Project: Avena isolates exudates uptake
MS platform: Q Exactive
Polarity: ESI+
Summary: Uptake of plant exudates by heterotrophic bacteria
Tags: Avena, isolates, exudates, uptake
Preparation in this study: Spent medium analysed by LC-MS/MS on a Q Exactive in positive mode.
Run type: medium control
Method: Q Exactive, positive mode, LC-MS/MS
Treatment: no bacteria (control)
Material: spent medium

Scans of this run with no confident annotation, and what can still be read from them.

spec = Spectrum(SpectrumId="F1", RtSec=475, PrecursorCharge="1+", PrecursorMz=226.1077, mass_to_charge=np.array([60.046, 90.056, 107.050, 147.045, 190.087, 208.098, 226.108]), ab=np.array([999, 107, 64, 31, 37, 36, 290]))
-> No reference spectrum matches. No confident formula. Low-mass fragments fit 107.050 C7H7O+, 90.056 C3H8NO2+.

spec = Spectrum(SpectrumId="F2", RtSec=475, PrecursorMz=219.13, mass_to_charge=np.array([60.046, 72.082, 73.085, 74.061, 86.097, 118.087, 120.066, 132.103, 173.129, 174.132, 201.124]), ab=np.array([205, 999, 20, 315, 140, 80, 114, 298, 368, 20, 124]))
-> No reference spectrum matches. No confident formula. Low-mass fragments fit 86.097 C5H12N+, 74.061 C3H8NO+, 72.082 C4H10N+, 60.046 C2H6NO+.

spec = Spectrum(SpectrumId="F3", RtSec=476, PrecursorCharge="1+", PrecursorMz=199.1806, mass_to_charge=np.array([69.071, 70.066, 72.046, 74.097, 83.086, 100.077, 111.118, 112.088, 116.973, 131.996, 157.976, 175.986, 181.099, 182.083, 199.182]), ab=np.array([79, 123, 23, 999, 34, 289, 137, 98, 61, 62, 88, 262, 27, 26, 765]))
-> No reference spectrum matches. No confident formula. Low-mass fragments fit 111.118 C8H15+, 100.077 C5H10NO+, 74.097 C4H12N+, 70.066 C4H8N+, 69.071 C5H9+.

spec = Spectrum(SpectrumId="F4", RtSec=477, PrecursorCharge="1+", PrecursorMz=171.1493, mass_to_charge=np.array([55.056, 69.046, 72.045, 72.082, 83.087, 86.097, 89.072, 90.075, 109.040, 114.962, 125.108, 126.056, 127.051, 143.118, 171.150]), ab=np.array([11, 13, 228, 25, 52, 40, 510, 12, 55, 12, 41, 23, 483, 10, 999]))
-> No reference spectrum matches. No confident formula. Low-mass fragments fit 125.108 C7H13N2+, 89.072 C3H9N2O+, 86.097 C5H12N+, 83.087 C6H11+, 72.045 C3H6NO+.

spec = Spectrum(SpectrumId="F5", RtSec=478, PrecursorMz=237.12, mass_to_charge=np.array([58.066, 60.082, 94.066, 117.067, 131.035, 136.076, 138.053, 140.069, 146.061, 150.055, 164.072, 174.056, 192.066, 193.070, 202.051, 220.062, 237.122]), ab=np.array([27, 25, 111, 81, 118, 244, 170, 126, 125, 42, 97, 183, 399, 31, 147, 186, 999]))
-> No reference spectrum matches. No confident formula. Low-mass fragments fit 117.067 C4H9N2O2+, 94.066 C6H8N+.

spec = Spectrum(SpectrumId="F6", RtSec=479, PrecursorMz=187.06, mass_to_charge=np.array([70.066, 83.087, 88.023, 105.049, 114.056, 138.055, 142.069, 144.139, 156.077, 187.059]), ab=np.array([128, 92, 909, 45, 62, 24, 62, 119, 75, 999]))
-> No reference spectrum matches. No confident formula. Low-mass fragments fit 114.056 C5H8NO2+, 83.087 C6H11+.

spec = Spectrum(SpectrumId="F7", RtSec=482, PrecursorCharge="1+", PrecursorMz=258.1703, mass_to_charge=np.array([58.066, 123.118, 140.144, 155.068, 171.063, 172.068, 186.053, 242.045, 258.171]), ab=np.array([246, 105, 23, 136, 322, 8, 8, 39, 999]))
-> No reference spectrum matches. No confident formula. Low-mass fragments fit 140.144 C9H18N+, 123.118 C9H15+.

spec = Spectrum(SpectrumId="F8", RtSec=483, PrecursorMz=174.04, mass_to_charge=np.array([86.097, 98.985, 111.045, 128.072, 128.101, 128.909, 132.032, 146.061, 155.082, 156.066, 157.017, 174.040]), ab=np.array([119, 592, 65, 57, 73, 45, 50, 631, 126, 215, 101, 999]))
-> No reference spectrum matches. No confident formula. Low-mass fragments fit 111.045 C6H7O2+.
